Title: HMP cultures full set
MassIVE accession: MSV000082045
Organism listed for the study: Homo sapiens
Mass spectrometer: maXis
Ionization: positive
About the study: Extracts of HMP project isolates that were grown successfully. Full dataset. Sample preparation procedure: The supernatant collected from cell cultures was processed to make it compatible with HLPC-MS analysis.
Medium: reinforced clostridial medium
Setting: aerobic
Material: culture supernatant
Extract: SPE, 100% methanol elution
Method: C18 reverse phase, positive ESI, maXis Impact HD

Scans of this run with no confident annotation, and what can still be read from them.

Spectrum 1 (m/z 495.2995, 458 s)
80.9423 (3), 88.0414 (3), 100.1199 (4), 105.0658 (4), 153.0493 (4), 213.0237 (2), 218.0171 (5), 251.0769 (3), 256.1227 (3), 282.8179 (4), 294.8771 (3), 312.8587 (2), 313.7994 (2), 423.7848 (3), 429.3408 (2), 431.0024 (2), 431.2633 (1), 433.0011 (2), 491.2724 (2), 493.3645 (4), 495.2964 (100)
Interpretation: Composition C29H45NaO3P+; not identified further. This ion alone may not settle the call.

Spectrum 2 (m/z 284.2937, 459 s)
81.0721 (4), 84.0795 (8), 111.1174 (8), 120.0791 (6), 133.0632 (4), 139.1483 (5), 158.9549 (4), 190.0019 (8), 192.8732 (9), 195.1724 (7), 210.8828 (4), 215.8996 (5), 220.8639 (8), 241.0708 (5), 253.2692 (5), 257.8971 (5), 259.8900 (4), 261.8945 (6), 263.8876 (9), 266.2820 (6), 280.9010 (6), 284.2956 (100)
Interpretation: Best ion formula, uncertain: C18H38NO+.

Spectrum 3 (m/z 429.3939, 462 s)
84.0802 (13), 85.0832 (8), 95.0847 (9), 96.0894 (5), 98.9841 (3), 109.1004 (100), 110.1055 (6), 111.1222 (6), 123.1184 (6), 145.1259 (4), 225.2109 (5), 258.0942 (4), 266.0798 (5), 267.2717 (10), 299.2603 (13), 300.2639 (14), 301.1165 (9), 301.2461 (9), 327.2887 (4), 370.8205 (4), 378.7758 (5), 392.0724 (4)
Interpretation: Fragments with one fitting formula: 109.1004 C8H13+, 84.0802 C5H10N+.

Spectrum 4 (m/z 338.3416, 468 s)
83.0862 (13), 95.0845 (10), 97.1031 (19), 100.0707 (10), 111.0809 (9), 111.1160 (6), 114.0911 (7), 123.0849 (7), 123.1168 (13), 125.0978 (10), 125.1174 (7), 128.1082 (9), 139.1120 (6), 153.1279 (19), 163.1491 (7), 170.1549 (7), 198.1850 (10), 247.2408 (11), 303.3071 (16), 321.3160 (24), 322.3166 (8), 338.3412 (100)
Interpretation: Probably FA 22:1 amide, C22H43NO, as [M+H]+.

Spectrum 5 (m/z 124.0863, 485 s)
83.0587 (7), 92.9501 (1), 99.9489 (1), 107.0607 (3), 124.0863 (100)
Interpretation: Composition C6H10N3+; not identified further. This scan alone may not settle the call.

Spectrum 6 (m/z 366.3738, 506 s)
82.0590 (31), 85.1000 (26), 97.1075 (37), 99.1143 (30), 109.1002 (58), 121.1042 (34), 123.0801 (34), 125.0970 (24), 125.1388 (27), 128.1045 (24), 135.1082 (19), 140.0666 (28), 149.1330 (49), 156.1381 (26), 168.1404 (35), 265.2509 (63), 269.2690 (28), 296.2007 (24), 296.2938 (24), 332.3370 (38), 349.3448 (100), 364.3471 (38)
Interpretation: Candidate ion formulas, none certain: C24H48NO+ (score 0.90, explains 53%). The first would be C24H47NO as [M+H]+. Under C24H48NO+: peaks explained: 349.3448 C24H45O+, 296.2938 C19H38NO+, 265.2509 C18H33O+, 156.1381 C9H18NO+, 149.1330 C11H17+, 125.0970 C8H13O+, 123.0801 C8H11O+, 109.1002 C8H13+, 85.1000 C6H13+. Precursor loses NH3 to 349.3448.

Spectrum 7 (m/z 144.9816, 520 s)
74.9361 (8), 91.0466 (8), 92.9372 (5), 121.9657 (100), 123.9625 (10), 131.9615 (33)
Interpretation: Reads as inorganic or metal-containing ion.

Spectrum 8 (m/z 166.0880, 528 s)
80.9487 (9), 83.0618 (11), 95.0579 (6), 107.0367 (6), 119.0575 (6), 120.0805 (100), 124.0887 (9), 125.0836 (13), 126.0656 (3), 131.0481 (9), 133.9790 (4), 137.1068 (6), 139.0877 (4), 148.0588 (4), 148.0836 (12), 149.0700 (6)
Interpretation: No confident match or formula.

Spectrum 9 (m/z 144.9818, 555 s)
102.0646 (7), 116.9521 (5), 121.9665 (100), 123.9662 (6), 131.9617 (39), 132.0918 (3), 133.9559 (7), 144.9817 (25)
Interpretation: Reads as inorganic or metal-containing ion.

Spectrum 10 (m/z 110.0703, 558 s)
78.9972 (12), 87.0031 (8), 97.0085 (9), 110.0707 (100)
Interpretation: Composition C5H8N3+; not identified further. This scan alone may not settle the call.

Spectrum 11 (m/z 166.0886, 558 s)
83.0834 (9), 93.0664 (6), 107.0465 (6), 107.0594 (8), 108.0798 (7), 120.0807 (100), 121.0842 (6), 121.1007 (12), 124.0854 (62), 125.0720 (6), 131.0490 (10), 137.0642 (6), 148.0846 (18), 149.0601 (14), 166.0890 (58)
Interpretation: Not annotated.

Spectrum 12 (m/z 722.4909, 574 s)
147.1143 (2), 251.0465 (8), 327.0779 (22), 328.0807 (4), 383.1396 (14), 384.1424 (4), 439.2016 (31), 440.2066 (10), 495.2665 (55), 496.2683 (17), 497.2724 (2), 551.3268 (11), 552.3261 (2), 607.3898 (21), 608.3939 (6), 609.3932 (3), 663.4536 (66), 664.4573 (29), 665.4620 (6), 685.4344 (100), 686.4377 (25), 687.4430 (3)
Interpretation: Best ion formula, uncertain: C44H69NO5P+.
Annotated peaks: 663.4536 C42H64O4P+ loss of C2H5NO; 607.3898 C38H56O4P+; 551.3268 C34H48O4P+; 495.2665 C30H40O4P+; 439.2016 C26H32O4P+

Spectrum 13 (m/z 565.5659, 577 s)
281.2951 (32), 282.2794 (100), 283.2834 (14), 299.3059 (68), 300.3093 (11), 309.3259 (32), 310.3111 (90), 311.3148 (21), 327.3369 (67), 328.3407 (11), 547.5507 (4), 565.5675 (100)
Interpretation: [M+H]+ of C36H72N2O2; probably N-[2-(hexadecanoylamino)ethyl]octadecanamide, CCCCCCCCCCCCCCCCCC(=O)NCCNC(=O)CCCCCCCCCCCCCCC or a near isomer. Class: Fatty Acyls.
Chance of each structure for C36H72N2O2 [M+H]+: N-[2-(hexadecanoylamino)ethyl]octadecanamide, CCCCCCCCCCCCCCCCCC(=O)NCCNC(=O)CCCCCCCCCCCCCCC 73%; none of these 27%
Annotated peaks: 565.5675 precursor; 327.3369 C20H43N2O+; 310.3111 C20H40NO+; 309.3259 C20H41N2+; 299.3059 C18H39N2O+; 282.2794 C18H36NO+; 281.2951 C18H37N2+

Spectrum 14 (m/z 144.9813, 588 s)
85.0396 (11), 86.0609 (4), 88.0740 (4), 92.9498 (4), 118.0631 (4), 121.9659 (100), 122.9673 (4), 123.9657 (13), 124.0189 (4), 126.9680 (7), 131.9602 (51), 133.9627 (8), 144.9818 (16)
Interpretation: Reads as inorganic or metal-containing ion.

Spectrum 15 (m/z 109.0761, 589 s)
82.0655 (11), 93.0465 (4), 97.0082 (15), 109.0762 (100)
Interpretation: Best ion formula, uncertain: C6H9N2+.
